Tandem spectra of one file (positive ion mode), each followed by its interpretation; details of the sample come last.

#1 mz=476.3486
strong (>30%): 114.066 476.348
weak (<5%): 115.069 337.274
Ranked ion formulas (unconfirmed): C27H46N3O4+ (74% of fragment height). The first would be C27H45N3O4 as [M+H]+. If C27H46N3O4+: fragment formulas: 337.274 C21H37O3+, 114.066 C4H8N3O+. tR 7.3 min.

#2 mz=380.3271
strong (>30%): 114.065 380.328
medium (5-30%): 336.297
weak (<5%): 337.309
Ion C22H42N3O2+, likely [M+H]+ of C22H41N3O2; structure open. A better scan would help confirm this. Confidence 0.83. tR 7.5 min.
Fragment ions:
- 380.328: C22H42N3O2+ precursor
- 114.065: C4H8N3O+

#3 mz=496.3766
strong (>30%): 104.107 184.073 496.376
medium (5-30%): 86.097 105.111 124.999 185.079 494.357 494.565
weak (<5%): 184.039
Probably LPC O-17:0, C25H54NO6P, as [M+H]+. Confidence 0.77. tR 7.5 min.
Fragment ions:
- 496.376: C25H55NO6P+ precursor
- 184.073: C5H15NO4P+
- 124.999: C2H6O4P+
- 104.107: C5H14NO+
- 86.097: C5H12N+

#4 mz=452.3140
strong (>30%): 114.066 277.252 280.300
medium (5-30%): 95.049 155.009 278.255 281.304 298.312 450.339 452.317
Ion formula probably C22H47NO6P+. Confidence 0.78. tR 7.5 min.
Fragment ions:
- 452.317: C22H47NO6P+ precursor
- 280.300: C19H38N+
- 277.252: C19H33O+
- 95.049: C6H7O+

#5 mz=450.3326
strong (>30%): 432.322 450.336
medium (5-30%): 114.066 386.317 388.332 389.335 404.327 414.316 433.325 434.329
Ion C25H44N3O4+, likely [M+H]+ of C25H43N3O4; structure open. Confidence 0.82. tR 7.7 min.
Fragment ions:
- 450.336: C25H44N3O4+ precursor
- 432.322: C25H42N3O3+ loss of H2O
- 404.327: C24H42N3O2+ loss of CH2O2
- 388.332: C24H42N3O+ loss of CH2O3
- 386.317: C24H40N3O+ loss of CH2O2 + H2O
- 114.066: C4H8N3O+

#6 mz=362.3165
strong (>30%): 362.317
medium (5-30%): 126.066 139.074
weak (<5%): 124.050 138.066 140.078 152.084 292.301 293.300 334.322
Ranked ion formulas (unconfirmed): C22H40N3O+ (67% of fragment height). The first would be C22H39N3O as [M+H]+. If C22H40N3O+: fragment formulas: 334.322 C21H40N3+, 292.301 C20H38N+, 138.066 C6H8N3O+, 126.066 C5H8N3O+, 124.050 C5H6N3O+. Precursor loses CO to 334.322. tR 7.9 min.

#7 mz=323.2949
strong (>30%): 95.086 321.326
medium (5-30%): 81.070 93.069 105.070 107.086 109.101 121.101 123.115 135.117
Ion formula C21H39O2+; adduct and structure open. Confidence 0.97. tR 7.9 min.
Fragment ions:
- 135.117: C10H15+
- 121.101: C9H13+
- 109.101: C8H13+
- 107.086: C8H11+
- 105.070: C8H9+
- 95.086: C7H11+
- 93.069: C7H9+
- 81.070: C6H9+

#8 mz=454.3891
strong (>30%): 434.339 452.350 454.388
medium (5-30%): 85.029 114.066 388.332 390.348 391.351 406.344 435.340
Ion formula probably C27H52NO4+. Some main peaks are unassigned, so the spectrum may be mixed. tR 8.2 min.

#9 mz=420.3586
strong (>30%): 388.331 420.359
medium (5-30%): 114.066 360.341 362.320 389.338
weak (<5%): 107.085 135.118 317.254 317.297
Ion formula probably C25H46N3O2+. Confidence 0.74. tR 8.3 min.
Fragment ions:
- 420.359: C25H46N3O2+ precursor
- 388.331: C24H42N3O+ loss of CH4O
- 114.066: C4H8N3O+

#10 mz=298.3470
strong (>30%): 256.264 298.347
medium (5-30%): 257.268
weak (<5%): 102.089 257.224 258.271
Ion formula C20H44N+; adduct and structure open. tR 8.3 min.

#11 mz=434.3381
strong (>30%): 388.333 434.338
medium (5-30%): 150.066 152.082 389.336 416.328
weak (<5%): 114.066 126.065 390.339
Ion C25H44N3O3+, likely [M+H]+ of C25H43N3O3; structure open. Confidence 0.88. tR 8.4 min.
Fragment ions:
- 434.338: C25H44N3O3+ precursor
- 416.328: C25H42N3O2+ loss of H2O
- 388.333: C24H42N3O+ loss of CH2O2
- 152.082: C7H10N3O+
- 150.066: C7H8N3O+

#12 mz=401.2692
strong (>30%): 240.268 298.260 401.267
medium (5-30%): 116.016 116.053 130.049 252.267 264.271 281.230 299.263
By mass alone: 130.049 C5H8NO3+. tR 8.4 min.

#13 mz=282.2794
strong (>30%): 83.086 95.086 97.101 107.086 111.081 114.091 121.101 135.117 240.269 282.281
Ranked ion formulas (unconfirmed): C18H36NO+ (79% of fragment height). The first would be C18H35NO as [M+H]+. If C18H36NO+: fragment formulas: 240.269 C16H34N+, 135.117 C10H15+, 121.101 C9H13+, 114.091 C6H12NO+, 111.081 C7H11O+, 107.086 C8H11+, 97.101 C7H13+, 95.086 C7H11+, 83.086 C6H11+. Precursor loses C2H2O to 240.269. tR 8.5 min.

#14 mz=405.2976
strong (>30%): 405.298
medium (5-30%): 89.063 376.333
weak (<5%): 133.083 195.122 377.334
Ion formula C23H42NaO4+; adduct and structure open. Another ion of the same compound would help confirm this. tR 8.6 min.

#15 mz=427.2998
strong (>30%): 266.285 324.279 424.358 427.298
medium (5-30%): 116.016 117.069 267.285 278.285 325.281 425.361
Unknown. tR 8.6 min.

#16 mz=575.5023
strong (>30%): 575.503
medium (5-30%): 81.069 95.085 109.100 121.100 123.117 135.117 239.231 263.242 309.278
Ion formula C37H67O4+; adduct and structure open. A better scan would help confirm this. Confidence 0.97. tR 8.7 min.
Fragment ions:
- 575.503: C37H67O4+ precursor
- 309.278: C20H37O2+
- 135.117: C10H15+
- 123.117: C9H15+
- 121.100: C9H13+
- 109.100: C8H13+
- 95.085: C7H11+
- 81.069: C6H9+

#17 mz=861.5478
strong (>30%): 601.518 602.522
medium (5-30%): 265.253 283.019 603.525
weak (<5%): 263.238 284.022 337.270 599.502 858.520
Ion C45H82O13P+, likely [M+H]+ of C45H81O13P; structure open. Confidence 0.84. tR 9.0 min.
Fragment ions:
- 601.518: C39H69O4+
- 599.502: C39H67O4+
- 265.253: C18H33O+
- 263.238: C18H31O+

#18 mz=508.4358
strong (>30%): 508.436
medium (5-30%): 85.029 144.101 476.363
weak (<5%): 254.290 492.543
Ion formula probably C31H58NO4+. Likely class: Fatty Acyls. Confidence 0.86. tR 9.0 min.
Fragment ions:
- 508.436: C31H58NO4+ precursor
- 144.101: C7H14NO2+
- 85.029: C4H5O2+

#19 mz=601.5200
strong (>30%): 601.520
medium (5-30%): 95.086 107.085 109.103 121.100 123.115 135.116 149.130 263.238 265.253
Ion formula probably C39H69O4+. The call may need more than this one scan. tR 9.1 min.

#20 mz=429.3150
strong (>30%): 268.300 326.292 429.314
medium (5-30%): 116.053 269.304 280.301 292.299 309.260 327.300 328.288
Ion C23H45N2O3S+, likely [M+H]+ of C23H44N2O3S; structure open. Likely class: Carboxylic acids and derivatives. Confidence 0.76. tR 9.1 min.
Fragment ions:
- 429.314: C23H45N2O3S+ precursor
- 327.300: C19H39N2O2+
- 309.260: C20H37S+
- 292.299: C20H38N+
- 268.300: C18H38N+
- 116.053: C5H10NS+
Structure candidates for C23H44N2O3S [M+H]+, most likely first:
- CCCCCCCCCCCCCCCCCC1NC(C(=O)NCC(=O)O)CS1 (in silico) (10%)
- CCCCCCCCC=CCCCCCCCCNC(CS)C(=O)NCC(=O)O (in silico) (7%)
- other (83%)

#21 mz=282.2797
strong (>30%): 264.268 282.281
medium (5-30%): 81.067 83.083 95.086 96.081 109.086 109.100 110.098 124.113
Precursor loses H2O to 264.268. By mass alone: 96.081 C6H10N+, 95.086 C7H11+. tR 9.3 min.

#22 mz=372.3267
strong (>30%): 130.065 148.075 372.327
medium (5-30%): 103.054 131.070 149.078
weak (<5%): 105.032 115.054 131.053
Ion C25H42NO+, likely [M+H]+ of C25H41NO; structure open. Confidence 0.82. tR 9.6 min.
Fragment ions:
- 372.327: C25H42NO+ precursor
- 148.075: C9H10NO+
- 130.065: C9H8N+
- 115.054: C9H7+
- 103.054: C8H7+
Structure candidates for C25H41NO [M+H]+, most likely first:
- N-hexadecyl-3-phenylprop-2-enamide, CCCCCCCCCCCCCCCCNC(=O)C=Cc1ccccc1 (21%)
- CCCCCCCCCCCCCCCC[N+]([O-])=CC=Cc1ccccc1 (in silico) (15%)
- other (64%)

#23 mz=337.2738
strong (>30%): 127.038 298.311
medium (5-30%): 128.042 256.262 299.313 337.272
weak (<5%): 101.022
Ion formula probably C21H37O3+. May be an in-source fragment. tR 9.6 min.

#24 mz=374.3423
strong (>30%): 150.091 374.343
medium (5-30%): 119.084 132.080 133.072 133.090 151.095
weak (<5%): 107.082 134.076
Ion formula probably C25H44NO+. Confidence 0.53. tR 10.0 min.
Fragment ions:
- 374.343: C25H44NO+ precursor
- 150.091: C9H12NO+
- 132.080: C9H10N+

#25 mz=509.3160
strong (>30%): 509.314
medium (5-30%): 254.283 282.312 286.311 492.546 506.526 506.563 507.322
Ion formula C30H47NaO3P+; adduct and structure open. Another ion of the same compound would help confirm this. tR 10.0 min.

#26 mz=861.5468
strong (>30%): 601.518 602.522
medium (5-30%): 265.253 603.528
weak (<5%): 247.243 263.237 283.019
Ion C45H82O13P+, likely [M+H]+ of C45H81O13P; structure open. Confidence 0.83. tR 10.1 min.
Fragment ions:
- 601.518: C39H69O4+
- 265.253: C18H33O+

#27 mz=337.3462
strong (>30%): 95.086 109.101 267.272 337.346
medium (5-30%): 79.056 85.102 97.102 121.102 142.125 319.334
Ion formula probably C23H45O+. tR 10.1 min.

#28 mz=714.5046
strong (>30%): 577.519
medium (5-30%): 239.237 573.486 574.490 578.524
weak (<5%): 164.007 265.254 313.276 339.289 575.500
A weak lead: PE 32:0, C37H74NO8P, [M+Na]+. Another ion of the same compound would help confirm this. Confidence 0.60. tR 10.6 min.
Fragment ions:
- 573.486: C35H66NaO4+
- 239.237: C16H31O+

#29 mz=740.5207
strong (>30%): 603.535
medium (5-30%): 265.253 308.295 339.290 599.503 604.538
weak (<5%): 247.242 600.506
Ion formula probably C41H75NO8P+. A better scan would help confirm this. Confidence 0.75. tR 10.8 min.
Fragment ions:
- 603.535: C39H71O4+
- 599.503: C39H67O4+
- 339.290: C21H39O3+
- 308.295: C20H38NO+
- 265.253: C18H33O+

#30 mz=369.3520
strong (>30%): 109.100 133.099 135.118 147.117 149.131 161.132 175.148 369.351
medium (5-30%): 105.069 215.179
Tentatively Cholesterol, CC(C)CCCC(C)C1CCC2C3CC=C4CC(O)CCC4(C)C3CCC12C (C27H46O, [M+H-H2O]+). Likely class: Steroids and steroid derivatives. Confidence 0.59. tR 11.0 min.
Fragment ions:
- 369.351: C27H45+ precursor
- 215.179: C16H23+
- 175.148: C13H19+
- 161.132: C12H17+
- 149.131: C11H17+
- 147.117: C11H15+
- 135.118: C10H15+
- 109.100: C8H13+
- 105.069: C8H9+
Structure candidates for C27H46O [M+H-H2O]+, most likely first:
- Cholesterol, CC(C)CCCC(C)C1CCC2C3CC=C4CC(O)CCC4(C)C3CCC12C (59%)
- other (41%)

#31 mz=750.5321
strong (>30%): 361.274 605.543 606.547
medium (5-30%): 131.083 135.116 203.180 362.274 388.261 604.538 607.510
By mass alone: 135.116 C10H15+. tR 11.0 min.

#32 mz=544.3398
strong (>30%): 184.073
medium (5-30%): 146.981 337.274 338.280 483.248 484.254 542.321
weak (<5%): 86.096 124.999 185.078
Probably LPC 20:4, C28H50NO7P, as [M+H]+. Confidence 0.71. tR 13.2 min.
Fragment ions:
- 337.274: C21H37O3+
- 184.073: C5H15NO4P+
- 124.999: C2H6O4P+

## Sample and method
Source given for the study: food metagenome
MS platform: maXis
Preparation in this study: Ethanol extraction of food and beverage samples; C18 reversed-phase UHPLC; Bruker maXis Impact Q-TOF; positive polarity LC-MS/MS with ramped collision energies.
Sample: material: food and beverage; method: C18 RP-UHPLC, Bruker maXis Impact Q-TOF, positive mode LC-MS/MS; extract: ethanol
Study: Global Foodomics dataset 3500
Keywords: food
